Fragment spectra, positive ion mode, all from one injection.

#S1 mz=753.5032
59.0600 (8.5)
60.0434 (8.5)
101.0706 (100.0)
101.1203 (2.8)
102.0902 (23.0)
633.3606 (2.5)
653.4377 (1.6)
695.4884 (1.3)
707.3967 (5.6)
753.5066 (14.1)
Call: By mass alone: 101.0706 C4H9N2O+, 60.0434 C2H6NO+, 59.0600 C2H7N2+. Elutes at 404 s.

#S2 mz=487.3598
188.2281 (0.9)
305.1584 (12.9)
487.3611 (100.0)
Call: Ion formula probably C25H52NaO7+. This scan alone may not settle the call. Elutes at 490 s.

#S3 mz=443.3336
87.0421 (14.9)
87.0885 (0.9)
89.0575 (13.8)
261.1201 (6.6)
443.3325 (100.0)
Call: Ion formula probably C23H48NaO6+. This scan alone may not settle the call. Elutes at 406 s.

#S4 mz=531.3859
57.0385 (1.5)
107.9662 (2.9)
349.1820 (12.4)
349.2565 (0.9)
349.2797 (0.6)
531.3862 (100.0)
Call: C27H56NaO8+; most likely C27H56O8 as [M+Na]+. No structure assigned. Another ion of the same compound would help confirm this. Elutes at 517 s.
Peak formulas, by exact mass: 531.3862 C27H56NaO8+ precursor; 349.2565 C18H37O6+ (loss of C9H19NaO2); 349.1820 C14H30NaO8+ (loss of C13H26)

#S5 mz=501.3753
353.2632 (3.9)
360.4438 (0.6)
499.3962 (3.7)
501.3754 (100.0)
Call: Ion formula probably C26H54NaO7+. This scan alone may not settle the call. Elutes at 507 s.

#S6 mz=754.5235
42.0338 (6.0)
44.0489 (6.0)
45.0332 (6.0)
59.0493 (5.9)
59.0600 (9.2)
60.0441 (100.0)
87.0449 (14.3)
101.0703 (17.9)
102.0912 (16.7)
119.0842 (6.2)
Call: By mass alone: 119.0842 C9H11+, 102.0912 C5H12NO+, 101.0703 C4H9N2O+, 60.0441 C2H6NO+, 59.0600 C2H7N2+, 59.0493 C3H7O+, 45.0332 C2H5O+, 44.0489 C2H6N+, 42.0338 C2H4N+. Elutes at 405 s.

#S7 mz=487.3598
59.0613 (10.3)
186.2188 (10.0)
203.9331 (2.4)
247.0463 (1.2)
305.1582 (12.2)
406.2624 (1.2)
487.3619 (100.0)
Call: Ion formula probably C25H52NaO7+. This scan alone may not settle the call. Elutes at 530 s.

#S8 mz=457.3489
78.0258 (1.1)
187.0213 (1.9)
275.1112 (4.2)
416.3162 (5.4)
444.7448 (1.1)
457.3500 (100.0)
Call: Ion formula probably C24H50NaO6+. This scan alone may not settle the call. Elutes at 414 s.

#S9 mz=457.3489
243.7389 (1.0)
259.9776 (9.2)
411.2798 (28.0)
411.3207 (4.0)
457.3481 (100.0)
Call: Ion formula probably C24H50NaO6+. This scan alone may not settle the call. Elutes at 536 s.

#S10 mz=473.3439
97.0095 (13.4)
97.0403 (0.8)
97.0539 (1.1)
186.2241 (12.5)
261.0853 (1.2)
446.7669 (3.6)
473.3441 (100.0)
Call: Ion formula probably C24H50NaO7+. This scan alone may not settle the call. Elutes at 471 s.

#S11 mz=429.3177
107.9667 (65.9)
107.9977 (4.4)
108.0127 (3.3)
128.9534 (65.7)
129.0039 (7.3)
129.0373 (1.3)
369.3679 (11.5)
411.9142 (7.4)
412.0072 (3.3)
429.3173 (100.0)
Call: Ion formula probably C22H46NaO6+. This scan alone may not settle the call. Some main peaks are unassigned, so the spectrum may be mixed. Elutes at 531 s.

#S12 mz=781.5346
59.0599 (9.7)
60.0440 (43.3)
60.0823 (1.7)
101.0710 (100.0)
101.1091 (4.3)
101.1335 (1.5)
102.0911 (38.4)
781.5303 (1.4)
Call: By mass alone: 102.0911 C5H12NO+, 101.0710 C4H9N2O+, 60.0440 C2H6NO+, 59.0599 C2H7N2+. Elutes at 430 s.

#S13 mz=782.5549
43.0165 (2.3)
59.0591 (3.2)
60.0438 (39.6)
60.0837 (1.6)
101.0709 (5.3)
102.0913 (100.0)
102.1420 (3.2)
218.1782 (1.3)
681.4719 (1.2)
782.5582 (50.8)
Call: By mass alone: 102.0913 C5H12NO+, 101.0709 C4H9N2O+, 60.0438 C2H6NO+. Elutes at 424 s.

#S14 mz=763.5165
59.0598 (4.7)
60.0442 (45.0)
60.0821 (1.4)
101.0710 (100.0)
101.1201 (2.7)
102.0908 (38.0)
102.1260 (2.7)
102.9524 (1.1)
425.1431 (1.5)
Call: By mass alone: 101.0710 C4H9N2O+, 60.0442 C2H6NO+. Elutes at 520 s.

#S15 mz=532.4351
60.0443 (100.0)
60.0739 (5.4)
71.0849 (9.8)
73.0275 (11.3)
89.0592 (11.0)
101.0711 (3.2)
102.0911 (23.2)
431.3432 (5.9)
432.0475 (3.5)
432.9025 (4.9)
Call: Formula candidates: C33H58NO4+, score 0.77. If C33H58NO4+: peaks explained: 102.0911 C5H12NO+, 73.0275 C3H5O2+, 71.0849 C5H11+, 60.0443 C2H6NO+. Elutes at 423 s.

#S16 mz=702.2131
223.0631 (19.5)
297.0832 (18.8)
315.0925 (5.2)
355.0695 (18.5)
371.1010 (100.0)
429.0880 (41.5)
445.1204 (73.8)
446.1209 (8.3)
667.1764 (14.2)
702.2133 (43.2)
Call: Reads as siloxane background ion. Elutes at 390 s.

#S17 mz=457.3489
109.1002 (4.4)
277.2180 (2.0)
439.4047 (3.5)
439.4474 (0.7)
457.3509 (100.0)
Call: Ion formula probably C24H50NaO6+. This scan alone may not settle the call. Elutes at 506 s.

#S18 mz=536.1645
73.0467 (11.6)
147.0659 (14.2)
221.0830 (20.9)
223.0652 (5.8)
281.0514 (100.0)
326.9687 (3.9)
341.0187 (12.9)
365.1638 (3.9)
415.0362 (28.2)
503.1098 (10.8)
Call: Reads as siloxane background ion. Elutes at 464 s.

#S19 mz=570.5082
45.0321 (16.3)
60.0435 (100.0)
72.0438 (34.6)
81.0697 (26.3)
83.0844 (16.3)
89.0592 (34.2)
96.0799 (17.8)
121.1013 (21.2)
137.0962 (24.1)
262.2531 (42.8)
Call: Ion formula probably C34H68NO5+. Elutes at 402 s.
Peak formulas, by exact mass: 262.2531 C18H32N+; 137.0962 C9H13O+; 121.1013 C9H13+; 96.0799 C6H10N+; 83.0844 C6H11+; 81.0697 C6H9+; 72.0438 C3H6NO+; 60.0435 C2H6NO+

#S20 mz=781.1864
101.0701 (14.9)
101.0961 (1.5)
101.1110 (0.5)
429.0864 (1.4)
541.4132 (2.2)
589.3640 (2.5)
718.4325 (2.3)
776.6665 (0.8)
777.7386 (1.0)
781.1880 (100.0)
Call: By mass alone: 101.0961 C6H13O+, 101.0701 C4H9N2O+. Elutes at 420 s.

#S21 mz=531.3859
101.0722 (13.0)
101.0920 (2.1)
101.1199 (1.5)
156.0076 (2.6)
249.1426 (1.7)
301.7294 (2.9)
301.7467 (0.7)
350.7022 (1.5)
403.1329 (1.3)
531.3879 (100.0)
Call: Ion formula probably C27H56NaO8+. Another ion of the same compound would help confirm this. Elutes at 442 s.

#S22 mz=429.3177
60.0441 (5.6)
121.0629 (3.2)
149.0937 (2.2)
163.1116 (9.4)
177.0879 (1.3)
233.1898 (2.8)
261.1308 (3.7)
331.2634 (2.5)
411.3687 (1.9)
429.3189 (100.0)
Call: C22H46NaO6+; most likely C22H46O6 as [M+Na]+. No structure assigned. Likely class: Organooxygen compounds. This scan alone may not settle the call. Elutes at 463 s.
Peak formulas, by exact mass: 429.3189 C22H46NaO6+ precursor; 261.1308 C10H22NaO6+ (loss of C12H24); 233.1898 C16H25O+ (loss of C6H21NaO5); 163.1116 C11H15O+
Ranked candidates for C22H46O6 [M+Na]+: Laureth-5, CCCCCCCCCCCCOCCOCCOCCOCCOCCO: 18%; CCCCCCCCCCC(C)OCCOCCOCCOCCOCCO: 8%; CCCCCCCCC(C)CCOCCOCCOCCOCCOCCO: 4%; not listed: 70%

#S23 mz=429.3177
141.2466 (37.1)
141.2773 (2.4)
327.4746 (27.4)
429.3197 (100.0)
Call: Ion formula probably C22H46NaO6+. This scan alone may not settle the call. Elutes at 479 s.

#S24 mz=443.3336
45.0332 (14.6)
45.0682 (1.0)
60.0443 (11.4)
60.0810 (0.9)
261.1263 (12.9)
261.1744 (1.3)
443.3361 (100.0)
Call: By mass alone: 60.0810 C3H10N+, 60.0443 C2H6NO+, 45.0332 C2H5O+. Elutes at 532 s.

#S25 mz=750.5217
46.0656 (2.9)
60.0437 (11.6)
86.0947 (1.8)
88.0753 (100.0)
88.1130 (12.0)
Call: By mass alone: 88.0753 C4H10NO+, 60.0437 C2H6NO+. Formula candidates: C53H68NO2+, score 0.09; C39H77NO10P+, score 0.08. Elutes at 521 s.

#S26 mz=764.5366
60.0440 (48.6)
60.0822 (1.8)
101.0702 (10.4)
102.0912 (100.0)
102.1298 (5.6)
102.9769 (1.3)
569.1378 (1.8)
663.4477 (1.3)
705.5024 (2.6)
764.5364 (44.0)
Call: By mass alone: 102.0912 C5H12NO+, 101.0702 C4H9N2O+, 60.0440 C2H6NO+. Elutes at 517 s.

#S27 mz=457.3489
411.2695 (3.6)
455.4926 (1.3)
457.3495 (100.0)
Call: Ion formula probably C24H50NaO6+. This scan alone may not settle the call. Elutes at 477 s.

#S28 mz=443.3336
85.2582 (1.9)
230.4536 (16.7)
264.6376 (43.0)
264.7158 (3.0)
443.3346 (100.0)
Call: Ion formula probably C23H48NaO6+. This scan alone may not settle the call. Elutes at 425 s.

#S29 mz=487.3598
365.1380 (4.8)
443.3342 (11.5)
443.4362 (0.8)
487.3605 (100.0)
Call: Ion formula probably C25H52NaO7+. Elutes at 428 s.

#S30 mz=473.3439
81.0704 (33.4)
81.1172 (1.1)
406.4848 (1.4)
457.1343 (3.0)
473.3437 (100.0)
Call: C24H50NaO7+; most likely C24H50O7 as [M+Na]+. No structure assigned. This scan alone may not settle the call. Elutes at 416 s.
Peak formulas, by exact mass: 473.3437 C24H50NaO7+ precursor; 81.0704 C6H9+
Ranked candidates for C24H50O7 [M+Na]+: Hexaethylene glycol monododecyl ether, CCCCCCCCCCCCOCCOCCOCCOCCOCCOCCO: 43%; CC(C)CC(C)CC(CC(C)C)OCCOCCOCCOCCOCCOCCO: 9%; not listed: 48%

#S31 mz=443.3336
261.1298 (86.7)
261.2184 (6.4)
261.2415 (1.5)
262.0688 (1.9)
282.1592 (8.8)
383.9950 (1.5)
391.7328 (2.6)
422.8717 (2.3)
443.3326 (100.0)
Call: Ion formula probably C23H48NaO6+. This scan alone may not settle the call. Elutes at 555 s.
Peak formulas, by exact mass: 443.3326 C23H48NaO6+ precursor; 261.1298 C10H22NaO6+ (loss of C13H26)
Ranked candidates for C23H48O6 [M+Na]+: 2-[2-[2-[2-(2-tridecoxyethoxy)ethoxy]ethoxy]ethoxy]ethanol, CCCCCCCCCCCCCOCCOCCOCCOCCOCCO: 21%; CCCCCCCCC(CCCC)OCCOCCOCCOCCOCCO: 5%; CCCCCCCC(CCCCC)OCCOCCOCCOCCOCCO: 4%; CCCCCCCCCC(CCC)OCCOCCOCCOCCOCCO: 3%; not listed: 67%

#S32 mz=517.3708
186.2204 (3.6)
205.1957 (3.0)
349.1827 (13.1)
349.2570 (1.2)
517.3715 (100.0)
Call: Ion formula probably C26H54NaO8+. Elutes at 506 s.
Peak formulas, by exact mass: 517.3715 C26H54NaO8+ precursor; 349.2570 C18H37O6+ (loss of C8H17NaO2); 349.1827 C14H30NaO8+ (loss of C12H24)
Ranked candidates for C26H54O8 [M+Na]+: Dodecylheptaglycol, CCCCCCCCCCCCOCCOCCOCCOCCOCCOCCOCCO: 11%; not listed: 89%

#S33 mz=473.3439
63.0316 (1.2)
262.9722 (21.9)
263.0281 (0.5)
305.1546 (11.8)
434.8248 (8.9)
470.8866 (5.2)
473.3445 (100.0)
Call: Ion formula probably C24H50NaO7+. Elutes at 437 s.

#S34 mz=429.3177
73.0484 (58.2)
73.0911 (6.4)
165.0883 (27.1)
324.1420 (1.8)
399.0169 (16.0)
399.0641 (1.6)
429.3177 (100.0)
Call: Ion formula probably C22H46NaO6+. This scan alone may not settle the call. Elutes at 423 s.

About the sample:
Sample origin: Thapsia garganica
Preparation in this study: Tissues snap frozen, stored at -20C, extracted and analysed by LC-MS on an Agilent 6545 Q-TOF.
Study: Thapsia Chemical Defense
Keywords: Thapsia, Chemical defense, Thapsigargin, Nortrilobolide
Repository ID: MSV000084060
